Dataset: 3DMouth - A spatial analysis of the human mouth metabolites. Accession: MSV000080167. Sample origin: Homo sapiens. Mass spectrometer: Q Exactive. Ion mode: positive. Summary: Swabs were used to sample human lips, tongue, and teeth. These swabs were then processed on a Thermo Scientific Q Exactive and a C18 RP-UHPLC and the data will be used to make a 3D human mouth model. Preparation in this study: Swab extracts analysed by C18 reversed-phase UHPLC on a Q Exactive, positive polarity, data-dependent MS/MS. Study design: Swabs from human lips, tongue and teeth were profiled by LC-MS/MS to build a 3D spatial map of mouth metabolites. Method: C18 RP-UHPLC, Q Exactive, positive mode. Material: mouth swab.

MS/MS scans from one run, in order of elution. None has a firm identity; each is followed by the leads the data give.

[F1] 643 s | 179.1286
[81.045:8] [C4H5N2+ (C5H10N2 lost)]
[82.066:3]
[83.061:5] [C4H7N2+ (C5H8N2 lost)]
[85.077:3]
[95.061:31] [C5H7N2+ (C4H8N2 lost)]
[96.056:10] [C4H6N3+ (C5H9N lost)]
[97.076:14] [C5H9N2+ (C4H6N2 lost)]
[98.072:5] [C4H8N3+ (C5H7N lost)]
[109.076:7] [C6H9N2+ (C3H6N2 lost)]
[110.072:18] [C5H8N3+ (C4H7N lost)]
[111.080:4]
[111.092:10] [C6H11N2+ (C3H4N2 lost)]
[111.969:3]
[112.087:16] [C5H10N3+ (C4H5N lost)]
[116.972:8]
[120.056:6] [C6H6N3+ (C3H9N lost)]
[121.076:8] [C7H9N2+ (C2H6N2 lost)]
[122.071:12] [C6H8N3+ (C3H7N lost)]
[123.092:5] [C7H11N2+ (C2H4N2 lost)]
[124.087:6] [C6H10N3+ (C3H5N lost)]
[134.071:5] [C7H8N3+ (C2H7N lost)]
[136.087:23] [C7H10N3+ (C2H5N lost)]
[137.082:100] [C6H9N4+ (C3H6 lost)]
[137.105:6]
[138.066:5]
[138.086:8]
[138.102:23] [C7H12N3+ (C2H3N lost)]
[139.061:6]
[139.098:14] [C6H11N4+ (C3H4 lost)]
[152.082:4]
[155.975:9]
[161.082:8]
[162.102:10] [C9H12N3+ (NH3 lost)]
[163.097:8] [C8H11N4+ (CH4 lost)]
[164.118:4]
[179.128:28] [precursor]
Assignment: Composition C9H15N4+; not identified further. A better scan would help confirm this. (p = 0.96)

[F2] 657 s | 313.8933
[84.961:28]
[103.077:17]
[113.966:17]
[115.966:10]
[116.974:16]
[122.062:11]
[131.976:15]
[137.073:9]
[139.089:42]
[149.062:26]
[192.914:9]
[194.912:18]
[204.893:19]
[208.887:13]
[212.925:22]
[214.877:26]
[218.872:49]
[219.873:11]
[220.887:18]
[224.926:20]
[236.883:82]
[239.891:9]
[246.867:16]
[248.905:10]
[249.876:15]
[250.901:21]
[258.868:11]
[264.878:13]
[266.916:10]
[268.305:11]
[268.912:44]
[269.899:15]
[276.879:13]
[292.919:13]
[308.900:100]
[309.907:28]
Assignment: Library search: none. No confident formula. Precursor loses CH2O2 + H2O to 249.876.

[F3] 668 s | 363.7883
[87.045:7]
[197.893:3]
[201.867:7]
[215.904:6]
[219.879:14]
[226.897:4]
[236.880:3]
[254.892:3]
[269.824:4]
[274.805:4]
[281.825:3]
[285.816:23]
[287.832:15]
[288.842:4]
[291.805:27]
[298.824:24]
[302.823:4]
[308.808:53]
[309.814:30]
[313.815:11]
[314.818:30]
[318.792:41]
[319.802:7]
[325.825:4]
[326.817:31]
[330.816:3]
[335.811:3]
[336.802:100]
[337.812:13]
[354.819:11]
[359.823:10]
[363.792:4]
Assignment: Reads as inorganic or metal-containing ion. (p = 0.80)

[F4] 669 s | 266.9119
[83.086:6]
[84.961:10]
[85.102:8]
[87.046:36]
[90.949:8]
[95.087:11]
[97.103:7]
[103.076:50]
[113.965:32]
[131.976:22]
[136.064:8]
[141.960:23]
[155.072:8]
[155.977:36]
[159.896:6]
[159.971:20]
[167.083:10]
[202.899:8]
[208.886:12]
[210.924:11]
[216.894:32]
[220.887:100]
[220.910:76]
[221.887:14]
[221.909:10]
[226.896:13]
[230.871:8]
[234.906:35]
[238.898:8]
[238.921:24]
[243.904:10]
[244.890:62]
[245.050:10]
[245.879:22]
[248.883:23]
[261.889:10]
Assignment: Reads as inorganic or metal-containing ion. (p = 0.80)

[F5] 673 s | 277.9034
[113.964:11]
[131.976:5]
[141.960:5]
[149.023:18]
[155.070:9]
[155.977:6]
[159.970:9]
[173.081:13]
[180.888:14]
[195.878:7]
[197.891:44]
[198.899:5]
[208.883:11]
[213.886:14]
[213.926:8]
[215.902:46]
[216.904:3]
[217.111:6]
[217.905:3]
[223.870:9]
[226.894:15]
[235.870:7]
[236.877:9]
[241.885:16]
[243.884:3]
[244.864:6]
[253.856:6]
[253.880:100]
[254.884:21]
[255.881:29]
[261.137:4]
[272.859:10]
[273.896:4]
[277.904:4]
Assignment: Reads as inorganic or metal-containing ion. (p = 0.80)

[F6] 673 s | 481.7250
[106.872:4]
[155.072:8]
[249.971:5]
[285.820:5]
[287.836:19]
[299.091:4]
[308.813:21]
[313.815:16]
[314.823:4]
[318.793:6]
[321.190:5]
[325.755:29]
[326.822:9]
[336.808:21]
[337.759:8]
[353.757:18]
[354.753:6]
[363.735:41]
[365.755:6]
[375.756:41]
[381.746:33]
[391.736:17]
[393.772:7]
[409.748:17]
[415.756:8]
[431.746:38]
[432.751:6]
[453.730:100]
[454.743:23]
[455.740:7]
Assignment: Reads as inorganic or metal-containing ion. (p = 0.80)

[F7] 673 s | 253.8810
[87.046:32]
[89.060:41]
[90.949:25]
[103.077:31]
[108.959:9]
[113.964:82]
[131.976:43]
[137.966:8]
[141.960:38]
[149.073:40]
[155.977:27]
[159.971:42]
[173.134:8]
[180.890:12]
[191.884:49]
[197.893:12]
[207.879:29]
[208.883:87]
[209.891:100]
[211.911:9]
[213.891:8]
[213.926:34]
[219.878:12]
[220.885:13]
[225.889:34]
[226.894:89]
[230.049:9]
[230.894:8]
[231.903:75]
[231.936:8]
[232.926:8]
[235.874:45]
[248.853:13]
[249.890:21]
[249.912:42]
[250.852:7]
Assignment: Reads as inorganic or metal-containing ion. (p = 0.80)

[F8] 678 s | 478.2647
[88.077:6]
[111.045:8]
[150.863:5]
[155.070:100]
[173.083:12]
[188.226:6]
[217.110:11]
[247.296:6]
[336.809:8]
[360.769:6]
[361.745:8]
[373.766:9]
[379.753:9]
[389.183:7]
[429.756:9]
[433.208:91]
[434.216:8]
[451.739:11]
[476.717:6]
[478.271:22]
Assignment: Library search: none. Candidate ion formulas, none certain: C22H40NO10+, score 0.24; C26H40NO5S+, score 0.17. Precursor loses C2H7N to 433.208. Low-mass fragments fit 88.077 C4H10NO+.

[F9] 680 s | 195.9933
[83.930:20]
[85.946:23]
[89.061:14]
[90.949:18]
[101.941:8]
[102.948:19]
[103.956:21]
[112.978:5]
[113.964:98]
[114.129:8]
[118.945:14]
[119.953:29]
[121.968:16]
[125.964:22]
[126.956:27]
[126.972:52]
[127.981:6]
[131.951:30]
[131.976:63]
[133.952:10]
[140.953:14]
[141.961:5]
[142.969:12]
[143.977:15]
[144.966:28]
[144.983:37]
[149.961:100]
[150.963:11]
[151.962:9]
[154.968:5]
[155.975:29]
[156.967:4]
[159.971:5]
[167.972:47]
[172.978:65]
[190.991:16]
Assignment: Reads as inorganic or metal-containing ion. (p = 0.80)
